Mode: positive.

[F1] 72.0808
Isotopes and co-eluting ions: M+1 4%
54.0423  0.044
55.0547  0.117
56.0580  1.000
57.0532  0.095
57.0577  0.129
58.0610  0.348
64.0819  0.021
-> Tentative composition C4H10N+. A better scan would help confirm this. Much of the strong signal is not assigned to this ion. Eluted at 579 s. CE 53.

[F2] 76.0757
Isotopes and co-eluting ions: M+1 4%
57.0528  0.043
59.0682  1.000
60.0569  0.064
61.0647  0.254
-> Tentative composition C3H10NO+. Much of the strong signal is not assigned to this ion. Eluted at 579 s. CE 53.

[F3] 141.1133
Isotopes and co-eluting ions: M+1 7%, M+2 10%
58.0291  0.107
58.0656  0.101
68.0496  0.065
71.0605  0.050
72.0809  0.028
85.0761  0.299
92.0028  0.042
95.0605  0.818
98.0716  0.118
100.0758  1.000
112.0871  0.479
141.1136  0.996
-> The ion is C6H13N4+. Estimated probability 0.99. Eluted at 582 s. CE 53.
Assigned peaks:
- m/z 58.0656 C3H8N+
- m/z 68.0496 C4H6N+
- m/z 71.0605 C3H7N2+
- m/z 85.0761 C4H9N2+
- m/z 95.0605 C5H7N2+
- m/z 98.0716 C4H8N3+
- m/z 112.0871 C5H10N3+
- m/z 141.1136 C6H13N4+ precursor

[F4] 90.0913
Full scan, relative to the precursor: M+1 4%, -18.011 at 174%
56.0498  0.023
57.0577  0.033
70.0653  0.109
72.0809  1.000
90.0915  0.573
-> [M+H]+ of C4H11NO, probably Dimethylethanolamine, CN(C)CCO. Estimated probability 0.77. Eluted at 585 s. CE 53.
Candidates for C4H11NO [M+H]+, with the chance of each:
- Dimethylethanolamine, CN(C)CCO: 77%
- something else: 23%
Assigned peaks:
- m/z 72.0809 C4H10N+
- m/z 90.0915 C4H12NO+ precursor

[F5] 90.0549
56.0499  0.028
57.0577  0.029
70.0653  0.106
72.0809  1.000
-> The ion is C3H8NO2+. Much of the strong signal is not assigned to this ion. The spectrum may be mixed. Eluted at 585 s. CE 53.

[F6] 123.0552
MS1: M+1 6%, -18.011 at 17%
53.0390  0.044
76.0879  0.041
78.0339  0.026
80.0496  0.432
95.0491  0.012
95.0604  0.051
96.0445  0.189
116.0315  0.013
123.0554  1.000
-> [M+H]+ of C6H6N2O, probably Nicotinamide, NC(=O)c1cccnc1. Estimated probability 0.88. Eluted at 589 s. CE 53.
Candidates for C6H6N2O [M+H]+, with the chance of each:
- Nicotinamide, NC(=O)c1cccnc1: 88%
- Isonicotinamide, NC(=O)c1ccncc1: 4%
- something else: 8%
Assigned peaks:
- m/z 53.0390 C4H5+
- m/z 78.0339 C5H4N+
- m/z 80.0496 C5H6N+
- m/z 95.0604 C5H7N2+
- m/z 96.0445 C5H6NO+
- m/z 123.0554 C6H7N2O+ precursor

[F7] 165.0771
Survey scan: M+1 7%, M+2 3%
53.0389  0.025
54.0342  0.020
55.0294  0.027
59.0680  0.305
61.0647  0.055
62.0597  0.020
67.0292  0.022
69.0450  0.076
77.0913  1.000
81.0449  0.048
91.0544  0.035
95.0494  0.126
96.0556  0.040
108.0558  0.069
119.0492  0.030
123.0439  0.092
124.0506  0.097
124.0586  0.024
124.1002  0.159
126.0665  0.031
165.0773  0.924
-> Ion C7H9N4O+, likely [M+H]+ of C7H8N4O; structure open. Much of the strong signal is not assigned to this ion. Eluted at 589 s. CE 53.

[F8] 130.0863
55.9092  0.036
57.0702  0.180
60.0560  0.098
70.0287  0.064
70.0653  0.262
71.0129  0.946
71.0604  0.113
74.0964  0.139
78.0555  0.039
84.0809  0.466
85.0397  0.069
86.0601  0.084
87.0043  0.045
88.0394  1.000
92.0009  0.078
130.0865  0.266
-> Ion C6H12NO2+, likely [M+H]+ of C6H11NO2; structure open. Estimated probability 0.86. The spectrum may be mixed. Eluted at 591 s. CE 53.
Candidates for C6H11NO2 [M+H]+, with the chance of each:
- 2-imino-4-methylpentanoic acid, CC(C)CC(=N)C(=O)O: 4%
- 3-oxo-N-propan-2-ylpropanamide, CC(C)NC(=O)CC=O: 4%
- 3-(propylamino)prop-2-enoic acid, CCCNC=CC(=O)O: 4%
- something else: 88%
Assigned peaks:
- m/z 57.0702 C4H9+
- m/z 70.0287 C3H4NO+
- m/z 70.0653 C4H8N+
- m/z 71.0129 C3H3O2+
- m/z 74.0964 C4H12N+
- m/z 84.0809 C5H10N+
- m/z 86.0601 C4H8NO+
- m/z 88.0394 C3H6NO2+
- m/z 130.0865 C6H12NO2+ precursor

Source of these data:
Sample origin: Mus musculus
Instrument: Thermo Q Exactive Orbitrap
Time: 4 h after injection
Treatment: intracerebroventricular leptin
Dose: 3 µg per mouse
Material: duodenum intestinal content
Run details: sample source: Intestinal content; chromatography: HILIC; Merck SeQuant ZIC-HILIC (150 x 2.1 mm, 5 µm)
Title: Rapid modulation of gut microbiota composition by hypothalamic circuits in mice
